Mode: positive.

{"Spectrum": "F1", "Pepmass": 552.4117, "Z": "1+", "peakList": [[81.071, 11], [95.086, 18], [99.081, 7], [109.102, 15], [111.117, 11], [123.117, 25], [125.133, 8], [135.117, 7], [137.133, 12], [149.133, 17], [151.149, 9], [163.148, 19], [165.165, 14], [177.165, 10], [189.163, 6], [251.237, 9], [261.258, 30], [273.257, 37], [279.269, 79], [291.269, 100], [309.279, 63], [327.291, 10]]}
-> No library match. Formula: undetermined. Low-mass fragments fit 165.165 C12H21+, 163.148 C12H19+, 151.149 C11H19+, 149.133 C11H17+, 137.133 C10H17+, 135.117 C10H15+, 125.133 C9H17+, 123.117 C9H15+, 111.117 C8H15+, 109.102 C8H13+, 99.081 C6H11O+, 95.086 C7H11+. It comes off at 345 s.

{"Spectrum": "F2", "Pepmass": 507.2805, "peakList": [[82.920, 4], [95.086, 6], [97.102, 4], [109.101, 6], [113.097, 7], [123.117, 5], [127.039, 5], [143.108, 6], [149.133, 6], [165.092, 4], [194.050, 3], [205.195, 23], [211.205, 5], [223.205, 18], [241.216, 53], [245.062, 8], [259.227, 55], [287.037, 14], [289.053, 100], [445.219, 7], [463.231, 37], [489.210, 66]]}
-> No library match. Formula: undetermined. Low-mass fragments fit 149.133 C11H17+, 127.039 C6H7O3+, 113.097 C7H13O+, 109.101 C8H13+, 95.086 C7H11+. It comes off at 346 s.

{"Spectrum": "F3", "Pepmass": 841.4044, "Z": "1+", "peakList": [[173.133, 3], [187.148, 2], [201.164, 3], [227.180, 11, "C17H23+"], [241.195, 6, "C18H25+"], [243.211, 29, "C18H27+"], [401.320, 52, "C30H41+"], [419.331, 12, "C30H43O+"], [581.384, 100]]}
-> Tentative composition C46H57N4O11+. This scan alone may not settle the call. (p = 0.55). It comes off at 337 s.
Candidates for C46H56N4O11 [M+H]+, with the chance of each: CCC(=O)C(O)C1CN(C=O)CCc2c([nH]c3ccccc23)C(C(=O)OC)(c2cc3c(cc2OC)N(C)C2C(O)(C(=O)OC)C(OC(C)=O)C4(CC)C=CCN5CCC32C54)C1 0.15; not listed 0.85

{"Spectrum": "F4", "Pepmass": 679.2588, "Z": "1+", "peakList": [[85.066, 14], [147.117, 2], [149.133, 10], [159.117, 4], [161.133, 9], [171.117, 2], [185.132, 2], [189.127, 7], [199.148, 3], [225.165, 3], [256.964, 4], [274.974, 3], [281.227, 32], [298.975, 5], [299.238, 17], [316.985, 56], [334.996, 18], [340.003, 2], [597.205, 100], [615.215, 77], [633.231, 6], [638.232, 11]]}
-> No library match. Formula: undetermined. Low-mass fragments fit 161.133 C12H17+, 149.133 C11H17+, 85.066 C5H9O+. It comes off at 418 s.

{"Spectrum": "F5", "Pepmass": 487.2537, "Z": "1+", "peakList": [[95.086, 25, "C7H11+"], [97.065, 32, "C6H9O+"], [109.065, 37, "C7H9O+"], [109.102, 22, "C8H13+"], [125.060, 23, "C7H9O2+"], [151.076, 86, "C9H11O2+"], [169.086, 28, "C9H13O3+"], [189.164, 82, "C14H21+"], [213.164, 42, "C16H21+"], [215.180, 43, "C16H23+"], [223.169, 72, "C14H23O2+"], [227.180, 24, "C17H23+"], [231.174, 25, "C16H23O+"], [233.190, 33, "C16H25O+"], [245.190, 25, "C17H25O+"], [311.201, 76, "C21H27O2+"], [329.211, 100, "C21H29O3+"], [347.222, 33, "C21H31O4+"], [415.212, 30, "C24H31O6+"], [433.222, 64, "C24H33O7+"], [451.234, 41, "C24H35O8+"], [469.244, 25, "C24H37O9+"]]}
-> The ion is C24H39O10+. This scan alone may not settle the call. (p = 0.91). It comes off at 334 s.

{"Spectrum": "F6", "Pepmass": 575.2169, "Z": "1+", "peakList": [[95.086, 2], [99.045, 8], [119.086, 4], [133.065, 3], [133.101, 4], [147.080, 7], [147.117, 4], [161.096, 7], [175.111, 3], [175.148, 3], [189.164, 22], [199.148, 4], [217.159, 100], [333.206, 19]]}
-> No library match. Candidate ion formulas, none certain: C22H39O17+ 0.44; C26H39O12S+ 0.22. Low-mass fragments fit 99.045 C5H7O2+. It comes off at 384 s.

{"Spectrum": "F7", "Pepmass": 469.2445, "Z": "1+", "peakList": [[81.071, 4, "C6H9+"], [93.070, 2], [95.086, 10, "C7H11+"], [105.070, 4, "C8H9+"], [107.086, 7, "C8H11+"], [109.102, 9, "C8H13+"], [119.086, 6, "C9H11+"], [121.102, 4, "C9H13+"], [123.117, 3], [133.101, 10, "C10H13+"], [147.117, 46, "C11H15+"], [149.133, 5, "C11H17+"], [161.133, 7, "C12H17+"], [175.148, 2], [203.180, 100, "C15H23+"]]}
-> Tentative composition C24H37O9+. (p = 0.53). It comes off at 384 s.

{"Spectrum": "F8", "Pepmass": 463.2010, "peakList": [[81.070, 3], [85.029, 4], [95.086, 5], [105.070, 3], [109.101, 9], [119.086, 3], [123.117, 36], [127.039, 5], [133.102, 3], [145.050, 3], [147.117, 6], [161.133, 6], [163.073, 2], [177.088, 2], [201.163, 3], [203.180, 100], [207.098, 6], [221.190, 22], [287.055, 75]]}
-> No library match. Formula: undetermined. Low-mass fragments fit 161.133 C12H17+, 147.117 C11H15+, 123.117 C9H15+, 109.101 C8H13+, 95.086 C7H11+. It comes off at 366 s.

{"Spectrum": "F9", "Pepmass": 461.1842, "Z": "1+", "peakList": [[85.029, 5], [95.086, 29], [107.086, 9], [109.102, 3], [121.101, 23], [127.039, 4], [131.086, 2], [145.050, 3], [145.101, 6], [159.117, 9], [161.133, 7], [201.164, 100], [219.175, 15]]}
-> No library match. Candidate ion formulas, none certain: C21H33O9S+ 0.19. Low-mass fragments fit 161.133 C12H17+, 159.117 C12H15+, 145.101 C11H13+, 121.101 C9H13+, 107.086 C8H11+, 95.086 C7H11+, 85.029 C4H5O2+. It comes off at 337 s.

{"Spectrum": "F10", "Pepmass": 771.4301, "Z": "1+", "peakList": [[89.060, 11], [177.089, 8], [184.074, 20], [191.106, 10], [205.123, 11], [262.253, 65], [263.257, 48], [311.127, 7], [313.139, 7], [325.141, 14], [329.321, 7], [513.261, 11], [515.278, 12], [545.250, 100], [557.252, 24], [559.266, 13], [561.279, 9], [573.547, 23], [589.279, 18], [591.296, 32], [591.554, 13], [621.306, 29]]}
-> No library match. Formula: undetermined. Low-mass fragments fit 89.060 C4H9O2+. It comes off at 473 s.

{"Spectrum": "F11", "Pepmass": 712.5364, "peakList": [[109.102, 6, "C8H13+"], [117.070, 6, "C9H9+"], [118.050, 4, "C4H8NO3+"], [123.117, 4], [131.086, 5, "C10H11+"], [133.102, 4, "C10H13+"], [145.101, 4, "C11H13+"], [159.117, 9, "C12H15+"], [184.073, 5], [231.211, 7, "C17H27+"], [243.211, 46, "C18H27+"], [260.238, 100, "C18H30N+"], [261.221, 9, "C18H29O+"], [272.259, 24, "C16H34NO2+"], [278.247, 16], [336.291, 8, "C21H38NO2+"], [368.315, 18, "C22H42NO3+"], [502.462, 5, "C33H60NO2+"], [514.462, 30, "C34H60NO2+"], [516.478, 10, "C34H62NO2+"], [532.472, 49, "C34H62NO3+"], [694.527, 23, "C40H72NO8+"]]}
-> A weak lead: HexCer 34:3;O3, C40H73NO9, [M+H]+. (p = 0.92). It comes off at 456 s.

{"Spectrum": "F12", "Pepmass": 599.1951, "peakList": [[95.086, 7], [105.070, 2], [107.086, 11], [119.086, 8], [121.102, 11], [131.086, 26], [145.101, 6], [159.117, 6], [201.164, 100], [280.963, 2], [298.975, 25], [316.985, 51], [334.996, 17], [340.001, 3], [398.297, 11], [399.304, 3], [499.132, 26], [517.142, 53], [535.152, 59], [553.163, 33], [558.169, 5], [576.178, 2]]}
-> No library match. Formula: undetermined. Low-mass fragments fit 159.117 C12H15+, 145.101 C11H13+, 131.086 C10H11+, 121.102 C9H13+, 119.086 C9H11+, 107.086 C8H11+, 95.086 C7H11+. It comes off at 338 s.

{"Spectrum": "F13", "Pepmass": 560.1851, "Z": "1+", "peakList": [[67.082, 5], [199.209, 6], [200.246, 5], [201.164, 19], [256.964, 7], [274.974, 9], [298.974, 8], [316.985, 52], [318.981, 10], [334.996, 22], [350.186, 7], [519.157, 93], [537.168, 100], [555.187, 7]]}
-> Tentative composition C28H31O12+. The selected precursor is its M+1 isotope peak. It comes off at 345 s.

{"Spectrum": "F14", "Pepmass": 898.6107, "Z": "1+", "peakList": [[71.086, 25, "C5H11+"], [85.102, 20, "C6H13+"], [87.045, 32, "C4H7O2+"], [89.060, 100, "C4H9O2+"], [117.091, 4, "C6H13O2+"], [121.065, 6, "C8H9O+"], [131.071, 13, "C6H11O3+"], [133.086, 76, "C6H13O3+"], [147.081, 7, "C10H11O+"], [165.091, 6, "C10H13O2+"], [175.097, 9, "C8H15O4+"], [177.112, 20, "C8H17O4+"], [209.118, 3], [221.137, 3], [247.205, 23, "C17H27O+"], [273.222, 5, "C19H29O+"], [291.232, 32, "C19H31O2+"], [291.262, 3], [317.247, 4], [335.258, 4, "C21H35O3+"], [747.704, 5], [898.602, 9, "C45H88NO16+ (precursor)"]]}
-> [M+NH4]+ of C45H84O16; a weak lead is CCCCCCCCCc1ccc(OCCOCCOCCOCCOCCOCCOCCOCCOCCOCCOCCOCCOCCOCCOCCO)cc1 or something close to it. (p = 0.52). It comes off at 502 s.
Candidates for C45H84O16 [M+NH4]+, with the chance of each: CCCCCCCCCc1ccc(OCCOCCOCCOCCOCCOCCOCCOCCOCCOCCOCCOCCOCCOCCOCCO)cc1 0.39; CCC(C)CCC(CC)c1ccc(OCCOCCOCCOCCOCCOCCOCCOCCOCCOCCOCCOCCOCCOCCOCCO)cc1 0.04; not listed 0.57

{"Spectrum": "F15", "Pepmass": 499.1620, "Z": "1+", "peakList": [[163.039, 53, "C9H7O3+"], [185.043, 5], [217.159, 4], [233.153, 3], [257.081, 4, "C15H13O4+"], [257.151, 50, "C15H22NaO2+"], [319.082, 11, "C11H20NaO7S+"], [419.204, 100, "C21H32NaO7+"]]}
-> Tentative composition C21H32NaO10S+. (p = 0.67). It comes off at 364 s.

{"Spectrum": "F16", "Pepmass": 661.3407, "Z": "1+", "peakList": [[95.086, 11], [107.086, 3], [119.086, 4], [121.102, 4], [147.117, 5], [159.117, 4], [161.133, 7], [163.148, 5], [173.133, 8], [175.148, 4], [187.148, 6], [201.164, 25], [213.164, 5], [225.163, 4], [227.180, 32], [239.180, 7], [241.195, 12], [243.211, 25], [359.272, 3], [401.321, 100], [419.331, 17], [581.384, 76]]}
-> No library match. Formula: undetermined. Losses from the precursor: SO3 to 581.384. Low-mass fragments fit 173.133 C13H17+, 163.148 C12H19+, 161.133 C12H17+, 147.117 C11H15+, 95.086 C7H11+. It comes off at 337 s.

{"Spectrum": "F17", "Pepmass": 640.5164, "Z": "1+", "peakList": [[57.071, 21, "C4H9+"], [67.055, 12, "C5H7+"], [71.086, 16, "C5H11+"], [81.071, 23, "C6H9+"], [83.086, 16, "C6H11+"], [91.055, 12, "C7H7+"], [93.071, 16, "C7H9+"], [95.086, 30, "C7H11+"], [105.071, 13, "C8H9+"], [107.086, 13, "C8H11+"], [109.102, 20, "C8H13+"], [119.086, 11, "C9H11+"], [121.102, 21, "C9H13+"], [131.086, 18, "C10H11+"], [133.101, 22, "C10H13+"], [147.117, 16, "C11H15+"], [159.117, 20, "C12H15+"], [241.197, 15], [259.206, 43, "C18H27O+"], [275.200, 14], [313.274, 100, "C19H37O3+"], [333.243, 46, "C21H33O3+"]]}
-> Tentative composition C37H70NO7+. (p = 0.52). It comes off at 462 s.

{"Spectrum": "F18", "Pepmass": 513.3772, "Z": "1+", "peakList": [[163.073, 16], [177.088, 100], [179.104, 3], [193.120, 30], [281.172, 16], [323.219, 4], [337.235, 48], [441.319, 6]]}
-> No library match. Candidate ion formulas, none certain: C27H54NaO7+ 0.49. It comes off at 494 s.

{"Spectrum": "F19", "Pepmass": 587.4498, "Z": "1+", "peakList": [[163.073, 12, "C6H7N6+"], [177.089, 100, "C7H9N6+"], [179.104, 3], [193.120, 24, "C8H13N6+"], [249.146, 2], [281.172, 25, "C12H21N6O2+"], [323.219, 4, "C14H31N2O6+"], [337.235, 68, "C15H33N2O6+"], [409.293, 2], [441.319, 21, "C21H41N6O4+"]]}
-> Ion C29H59N6O6+, likely [M+H]+ of C29H58N6O6; structure open. (p = 0.73). It comes off at 495 s.

{"Spectrum": "F20", "Pepmass": 713.3576, "Z": "1+", "peakList": [[109.101, 7, "C8H13+"], [119.086, 7, "C9H11+"], [163.149, 6, "C12H19+"], [175.148, 9, "C13H19+"], [177.164, 15, "C13H21+"], [187.149, 7, "C14H19+"], [189.164, 15, "C14H21+"], [191.180, 5, "C14H23+"], [201.164, 24, "C15H21+"], [203.180, 16, "C15H23+"], [205.159, 100, "C14H21O+"], [215.179, 6, "C16H23+"], [219.175, 16, "C15H23O+"], [247.170, 9, "C16H23O2+"], [265.180, 13, "C16H25O3+"], [313.252, 5, "C22H33O+"], [395.331, 14, "C28H43O+"], [407.331, 80, "C29H43O+"], [425.341, 70, "C29H45O2+"], [435.325, 10, "C30H43O2+"], [453.336, 26, "C30H45O3+"], [471.350, 23, "C27H51O4S+"]]}
-> Ion C36H57O12S+, likely [M+H]+ of C36H56O12S; structure open. (p = 0.81). It comes off at 356 s.

{"Spectrum": "F21", "Pepmass": 621.2222, "Z": "1+", "peakList": [[85.029, 6, "C4H5O2+"], [103.040, 4, "C4H7O3+"], [127.039, 14, "C6H7O3+"], [145.050, 10, "C6H9O4+"], [163.060, 5, "C6H11O5+"], [189.164, 17, "C14H21+"], [207.176, 3], [217.159, 74, "C15H21O+"], [235.169, 100, "C15H23O2+"], [312.685, 2], [497.365, 2], [596.141, 2], [615.588, 2]]}
-> Tentative composition C27H41O14S+. (p = 0.82). It comes off at 362 s.

{"Spectrum": "F22", "Pepmass": 921.3616, "Z": "1+", "peakList": [[95.086, 3], [201.164, 3], [227.179, 10, "C17H23+"], [243.211, 9, "C18H27+"], [401.320, 30, "C30H41+"], [419.331, 10], [581.384, 100], [661.340, 3]]}
-> Tentative composition C39H62NaO23+. This ion alone may not settle the call. (p = 0.57). It comes off at 339 s.

{"Spectrum": "F23", "Pepmass": 654.6042, "peakList": [[95.086, 2], [119.086, 2], [245.227, 5, "C18H29+"], [262.253, 24, "C18H32N+"], [263.237, 7, "C18H31O+"], [280.264, 28, "C18H34NO+"], [298.274, 12, "C18H36NO2+"], [316.286, 3], [356.352, 6, "C22H46NO2+"], [398.365, 2], [506.350, 5], [600.571, 4, "C40H74NO2+"], [618.582, 23, "C40H76NO3+"], [636.593, 100, "C40H78NO4+"], [654.602, 17, "C40H80NO5+ (precursor)"]]}
-> A weak lead: Cer 40:1;O4, C40H79NO5, [M+H]+. (p = 0.66). It comes off at 486 s.

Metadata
Organism or sample type: Petasites hybridus
Acquired on: Orbitrap Fusion
Setting: botanical garden, adult live plants
Material: leaf
Title: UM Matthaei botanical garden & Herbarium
